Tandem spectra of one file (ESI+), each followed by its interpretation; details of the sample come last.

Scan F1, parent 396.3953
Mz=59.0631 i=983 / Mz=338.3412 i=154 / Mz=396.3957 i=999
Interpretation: Ion formula probably C24H50N3O+. This ion alone may not settle the call. Retention 4.5 min.

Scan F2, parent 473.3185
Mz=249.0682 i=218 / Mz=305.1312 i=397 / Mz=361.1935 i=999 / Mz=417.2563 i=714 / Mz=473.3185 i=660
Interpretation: Losses from the precursor: C4H8 to 417.2563. Fragment formulas: 417.2563 C25H38O3P+, 361.1935 C21H30O3P+, 305.1312 C17H22O3P+. Ion formula probably C29H46O3P+. Likely class: Benzene and substituted derivatives. Estimated probability 0.72. Retention 4.6 min.
Chance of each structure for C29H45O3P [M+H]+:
- CC(C)(C)c1ccc(OP(C)(=O)Oc2ccc(C(C)(C)C)cc2C(C)(C)C)c(C(C)(C)C)c1 30%
- bis(2,4-ditert-butylphenyl) methyl phosphite, COP(Oc1ccc(C(C)(C)C)cc1C(C)(C)C)Oc1ccc(C(C)(C)C)cc1C(C)(C)C 11%
- Cc1cc(C(C)(C)C)c(OP(O)Oc2ccc(C(C)(C)C)cc2C(C)(C)C)c(C(C)(C)C)c1 4%
- Cc1cc(C(C)(C)C)cc(C(C)(C)C)c1OP(O)Oc1ccc(C(C)(C)C)cc1C(C)(C)C 3%
- something else 52%

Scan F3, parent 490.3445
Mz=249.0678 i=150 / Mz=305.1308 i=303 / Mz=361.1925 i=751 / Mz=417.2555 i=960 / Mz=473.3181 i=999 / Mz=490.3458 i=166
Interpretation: Losses from the precursor: NH3 to 473.3181. Peaks explained: 473.3181 C29H46O3P+, 417.2555 C25H38O3P+, 361.1925 C21H30O3P+, 305.1308 C17H22O3P+, 249.0678 C13H14O3P+. Ion formula probably C29H49NO3P+. Likely class: Benzene and substituted derivatives. Estimated probability 0.78. Retention 4.6 min.
Chance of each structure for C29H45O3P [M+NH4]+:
- bis(2,4-ditert-butylphenyl) methyl phosphite, COP(Oc1ccc(C(C)(C)C)cc1C(C)(C)C)Oc1ccc(C(C)(C)C)cc1C(C)(C)C 30%
- CC(C)(C)c1ccc(OP(C)(=O)Oc2ccc(C(C)(C)C)cc2C(C)(C)C)c(C(C)(C)C)c1 11%
- something else 59%

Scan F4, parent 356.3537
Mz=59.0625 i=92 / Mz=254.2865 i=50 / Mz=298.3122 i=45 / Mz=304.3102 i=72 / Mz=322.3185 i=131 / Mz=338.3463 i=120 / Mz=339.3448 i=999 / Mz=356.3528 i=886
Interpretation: Ion formula probably C22H46NO2+. Much of the strong signal is not assigned to this ion. Retention 4.6 min.

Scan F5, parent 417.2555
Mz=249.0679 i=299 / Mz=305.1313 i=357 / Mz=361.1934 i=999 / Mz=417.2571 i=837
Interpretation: Losses from the precursor: C4H8 to 361.1934. Likely formula C25H37O3P ([M+H]+, ion C25H38O3P+). This scan alone may not settle the call. Estimated probability 0.84. Retention 4.7 min.
Chance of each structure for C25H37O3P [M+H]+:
- CC(C)(C)c1ccc(OP(C)(=O)Oc2ccc(C(C)(C)C)cc2C(C)(C)C)cc1 (in silico) 6%
- Cc1ccc(OP(O)Oc2ccc(C(C)(C)C)cc2C(C)(C)C)c(C(C)(C)C)c1 4%
- Cc1cc(C(C)(C)C)ccc1OP(O)Oc1ccc(C(C)(C)C)cc1C(C)(C)C 3%
- something else 87%

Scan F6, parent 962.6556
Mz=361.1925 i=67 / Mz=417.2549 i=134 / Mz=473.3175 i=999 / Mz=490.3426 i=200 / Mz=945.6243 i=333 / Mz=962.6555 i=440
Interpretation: Ion formula probably C58H94NO6P2+. Likely class: Benzene and substituted derivatives. This ion alone may not settle the call. Estimated probability 0.71. Retention 4.7 min.

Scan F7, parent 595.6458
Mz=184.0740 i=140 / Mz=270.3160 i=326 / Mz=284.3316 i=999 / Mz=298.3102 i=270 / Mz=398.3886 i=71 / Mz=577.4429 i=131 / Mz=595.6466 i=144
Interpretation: Candidate ion formulas, none certain: C39H83N2O+ (57% of fragment height). Retention 4.7 min.

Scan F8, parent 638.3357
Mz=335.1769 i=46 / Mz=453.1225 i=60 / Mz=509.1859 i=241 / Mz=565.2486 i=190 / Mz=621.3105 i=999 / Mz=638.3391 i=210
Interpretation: Losses from the precursor: NH3 to 621.3105. Main product ions: 621.3105 C33H51O7P2+, 565.2486 C29H43O7P2+, 509.1859 C25H35O7P2+. Ion formula probably C33H54NO7P2+. Estimated probability 0.59. Retention 4.8 min.
Chance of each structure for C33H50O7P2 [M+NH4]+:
- CC(C)(C)c1ccc(OP2OCC3(CO2)COP(=O)(Oc2ccc(C(C)(C)C)cc2C(C)(C)C)OC3)c(C(C)(C)C)c1 39%
- something else 61%

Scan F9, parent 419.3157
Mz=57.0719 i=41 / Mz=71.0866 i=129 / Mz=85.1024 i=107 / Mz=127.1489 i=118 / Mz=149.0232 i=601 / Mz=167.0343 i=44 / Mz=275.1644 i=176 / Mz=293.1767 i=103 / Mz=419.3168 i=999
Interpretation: Assigned ions: 293.1767 C17H25O4+, 275.1644 C17H23O3+, 149.0232 C8H5O3+, 127.1489 C9H19+, 85.1024 C6H13+, 71.0866 C5H11+. Likely Diisononyl phthalate, CC(C)CCCCCCOC(=O)c1ccccc1C(=O)OCCCCCCC(C)C or a close isomer (C26H42O4, [M+H]+). Likely class: Benzene and substituted derivatives. Estimated probability 0.76. Retention 4.8 min.
Chance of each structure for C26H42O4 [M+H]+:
- Diisononyl phthalate, CC(C)CCCCCCOC(=O)c1ccccc1C(=O)OCCCCCCC(C)C 76%
- Bis(3,5,5-trimethylhexyl) phthalate, CC(CCOC(=O)c1ccccc1C(=O)OCCC(C)CC(C)(C)C)CC(C)(C)C 8%
- something else 16%

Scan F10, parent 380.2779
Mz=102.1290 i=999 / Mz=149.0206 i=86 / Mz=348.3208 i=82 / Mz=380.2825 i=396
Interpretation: Low-mass fragments fit 102.1290 C6H16N+. Candidate ion formulas, none certain: C22H38NO4+ (34% of fragment height). Retention 4.8 min.

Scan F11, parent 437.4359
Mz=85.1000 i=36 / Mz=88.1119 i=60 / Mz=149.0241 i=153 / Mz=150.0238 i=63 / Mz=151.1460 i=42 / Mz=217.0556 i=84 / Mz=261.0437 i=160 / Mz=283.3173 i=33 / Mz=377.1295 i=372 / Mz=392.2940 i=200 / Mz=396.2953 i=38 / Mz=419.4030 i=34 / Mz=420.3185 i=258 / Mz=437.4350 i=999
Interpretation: Ion formula probably C29H57O2+. This ion alone may not settle the call. Retention 4.8 min.

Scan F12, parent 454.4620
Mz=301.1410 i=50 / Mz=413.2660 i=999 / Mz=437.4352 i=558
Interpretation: Losses from the precursor: NH3 to 437.4352. Ion formula probably C29H60NO2+. Much of the strong signal is not assigned to this ion. Retention 4.8 min.

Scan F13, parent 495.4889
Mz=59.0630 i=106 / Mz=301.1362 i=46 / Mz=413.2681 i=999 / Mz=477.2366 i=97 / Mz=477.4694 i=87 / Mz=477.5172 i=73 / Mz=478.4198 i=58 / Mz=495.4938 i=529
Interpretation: Ion formula probably C31H63N2O2+. This ion alone may not settle the call. Retention 4.8 min.

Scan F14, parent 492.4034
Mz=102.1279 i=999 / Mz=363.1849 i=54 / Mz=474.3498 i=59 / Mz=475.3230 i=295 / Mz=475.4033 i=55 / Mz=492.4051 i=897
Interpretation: Ion formula probably C30H54NO4+. This scan alone may not settle the call. Estimated probability 0.79. Retention 4.9 min.

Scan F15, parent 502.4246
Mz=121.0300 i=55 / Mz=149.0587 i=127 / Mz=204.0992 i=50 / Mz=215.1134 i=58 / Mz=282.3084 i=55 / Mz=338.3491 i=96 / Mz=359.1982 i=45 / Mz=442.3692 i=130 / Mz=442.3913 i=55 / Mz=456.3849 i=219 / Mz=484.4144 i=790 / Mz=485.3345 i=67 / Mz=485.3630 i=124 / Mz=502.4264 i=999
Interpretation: Losses from the precursor: H2O to 484.4144, C2H6O to 456.3849. Ion formula probably C32H56NO3+. This scan alone may not settle the call. Estimated probability 0.84. Retention 4.9 min.

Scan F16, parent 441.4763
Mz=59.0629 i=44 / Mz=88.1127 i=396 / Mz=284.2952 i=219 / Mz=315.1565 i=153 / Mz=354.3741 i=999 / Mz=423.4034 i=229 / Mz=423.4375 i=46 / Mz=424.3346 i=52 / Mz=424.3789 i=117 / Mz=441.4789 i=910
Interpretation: Low-mass fragments fit 88.1127 C5H14N+. Candidate ion formulas, none certain: C28H61N2O+ (53% of fragment height). Retention 4.9 min.

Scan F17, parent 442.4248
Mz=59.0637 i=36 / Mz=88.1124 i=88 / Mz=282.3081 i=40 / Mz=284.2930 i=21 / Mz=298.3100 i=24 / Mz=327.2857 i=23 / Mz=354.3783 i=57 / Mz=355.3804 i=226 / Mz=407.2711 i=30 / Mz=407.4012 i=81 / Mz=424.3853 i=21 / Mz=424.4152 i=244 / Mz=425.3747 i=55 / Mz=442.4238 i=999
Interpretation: Losses from the precursor: H2O to 424.4152. Ion formula probably C27H56NO3+. This scan alone may not settle the call. Estimated probability 0.74. Retention 4.9 min.

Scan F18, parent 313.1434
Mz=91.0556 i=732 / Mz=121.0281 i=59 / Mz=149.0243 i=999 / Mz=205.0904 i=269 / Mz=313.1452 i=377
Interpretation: Assigned ions: 149.0243 C8H5O3+, 121.0281 C7H5O2+, 91.0556 C7H7+. Likely Benzyl butyl phthalate, CCCCOC(=O)c1ccccc1C(=O)OCc1ccccc1 or a close isomer (C19H20O4, [M+H]+). Likely class: Benzene and substituted derivatives. Estimated probability 0.81. Retention 4.9 min.
Chance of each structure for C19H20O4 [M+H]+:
- Benzyl butyl phthalate, CCCCOC(=O)c1ccccc1C(=O)OCc1ccccc1 45%
- something else 55%

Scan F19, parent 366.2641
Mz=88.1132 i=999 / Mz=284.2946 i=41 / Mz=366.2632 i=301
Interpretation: Low-mass fragments fit 88.1132 C5H14N+. Candidate ion formulas, none certain: C21H36NO4+ (45% of fragment height). Retention 4.9 min.

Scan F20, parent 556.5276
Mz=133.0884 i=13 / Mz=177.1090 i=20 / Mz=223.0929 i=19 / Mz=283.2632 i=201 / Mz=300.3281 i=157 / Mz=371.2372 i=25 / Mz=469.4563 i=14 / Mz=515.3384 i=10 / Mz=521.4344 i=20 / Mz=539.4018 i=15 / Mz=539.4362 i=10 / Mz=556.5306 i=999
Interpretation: Candidate ion formulas, none certain: C34H70NO4+ (45% of fragment height). Retention 5.0 min.

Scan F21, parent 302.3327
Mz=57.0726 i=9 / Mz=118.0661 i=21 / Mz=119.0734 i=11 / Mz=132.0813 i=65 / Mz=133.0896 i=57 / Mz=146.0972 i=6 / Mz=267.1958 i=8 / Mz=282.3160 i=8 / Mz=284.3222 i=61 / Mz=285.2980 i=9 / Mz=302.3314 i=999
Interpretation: Losses from the precursor: H2O to 284.3222. Retention 5.0 min.

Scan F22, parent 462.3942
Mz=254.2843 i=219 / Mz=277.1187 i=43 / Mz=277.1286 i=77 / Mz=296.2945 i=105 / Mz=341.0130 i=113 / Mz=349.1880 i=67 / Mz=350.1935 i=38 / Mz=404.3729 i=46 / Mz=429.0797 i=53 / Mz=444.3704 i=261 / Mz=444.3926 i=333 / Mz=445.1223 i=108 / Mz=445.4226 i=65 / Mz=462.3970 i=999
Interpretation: Ion formula probably C29H52NO3+. This scan alone may not settle the call. Retention 5.0 min.

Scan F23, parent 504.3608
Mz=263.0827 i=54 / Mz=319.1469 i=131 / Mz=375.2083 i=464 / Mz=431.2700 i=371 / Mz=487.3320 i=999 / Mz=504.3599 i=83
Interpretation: Losses from the precursor: NH3 to 487.3320. Ion formula probably C30H51NO3P+. This ion alone may not settle the call. Estimated probability 0.85. Retention 5.0 min.

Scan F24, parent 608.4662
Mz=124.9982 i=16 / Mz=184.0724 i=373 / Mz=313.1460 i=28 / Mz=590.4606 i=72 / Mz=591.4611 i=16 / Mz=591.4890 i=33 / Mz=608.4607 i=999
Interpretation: Tentatively the lipid LPC 24:0 (C32H66NO7P, [M+H]+). Estimated probability 0.54. Retention 5.0 min.

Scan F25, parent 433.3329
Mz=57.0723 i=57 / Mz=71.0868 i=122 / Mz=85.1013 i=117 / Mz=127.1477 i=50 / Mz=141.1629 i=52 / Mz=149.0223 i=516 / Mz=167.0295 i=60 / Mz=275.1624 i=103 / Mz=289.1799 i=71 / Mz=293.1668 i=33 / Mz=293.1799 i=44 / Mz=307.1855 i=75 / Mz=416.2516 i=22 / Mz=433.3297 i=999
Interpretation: Likely formula C27H44O4 ([M+H]+, ion C27H45O4+). Likely class: Benzene and substituted derivatives. Estimated probability 1.00. Retention 5.0 min.
Chance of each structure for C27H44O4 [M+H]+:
- 2-O-decyl 1-O-nonyl benzene-1,2-dicarboxylate, CCCCCCCCCCOC(=O)c1ccccc1C(=O)OCCCCCCCCC 30%
- CC(C)CCCCCCCOC(=O)c1ccccc1C(=O)OCCCCCCC(C)C 3%
- CC(CCCOC(=O)c1ccccc1C(=O)OCCC(C)CC(C)(C)C)CC(C)(C)C (in silico) 3%
- something else 64%

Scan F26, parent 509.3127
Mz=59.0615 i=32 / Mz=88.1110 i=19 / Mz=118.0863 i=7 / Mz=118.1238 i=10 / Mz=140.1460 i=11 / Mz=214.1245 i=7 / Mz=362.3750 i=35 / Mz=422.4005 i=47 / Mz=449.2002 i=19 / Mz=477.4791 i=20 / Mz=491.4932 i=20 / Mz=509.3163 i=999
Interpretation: Low-mass fragments fit 118.1238 C6H16NO+, 88.1110 C5H14N+, 59.0615 C2H7N2+. Retention 5.0 min.

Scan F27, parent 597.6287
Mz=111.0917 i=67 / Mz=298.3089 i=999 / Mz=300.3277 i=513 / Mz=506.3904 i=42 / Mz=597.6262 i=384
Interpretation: Low-mass fragments fit 111.0917 C6H11N2+. Candidate ion formulas, none certain: C38H81N2O2+ (60% of fragment height). Retention 5.1 min.

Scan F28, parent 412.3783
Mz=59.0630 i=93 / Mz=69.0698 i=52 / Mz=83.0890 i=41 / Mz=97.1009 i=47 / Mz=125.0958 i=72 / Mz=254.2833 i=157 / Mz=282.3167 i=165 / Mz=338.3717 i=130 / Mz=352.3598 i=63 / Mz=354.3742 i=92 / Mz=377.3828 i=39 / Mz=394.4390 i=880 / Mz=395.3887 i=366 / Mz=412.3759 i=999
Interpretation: Low-mass fragments fit 97.1009 C7H13+, 69.0698 C5H9+. Retention 5.1 min.

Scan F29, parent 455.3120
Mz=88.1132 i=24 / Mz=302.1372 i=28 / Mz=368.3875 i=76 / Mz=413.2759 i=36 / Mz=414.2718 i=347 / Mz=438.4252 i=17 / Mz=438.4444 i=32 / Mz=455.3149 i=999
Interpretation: [M+Na]+ of C27H44O4; a weak lead is CCCCCCCCCCOC(=O)c1ccccc1C(=O)OCCC(C)CC(C)(C)C or something close to it. This ion alone may not settle the call. Estimated probability 0.52. Retention 5.1 min.

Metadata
Species: Mus musculus
Run details: treatment: control diet; material: dorsal root ganglia; strain: C57BL/6; time: 24 weeks of age
Data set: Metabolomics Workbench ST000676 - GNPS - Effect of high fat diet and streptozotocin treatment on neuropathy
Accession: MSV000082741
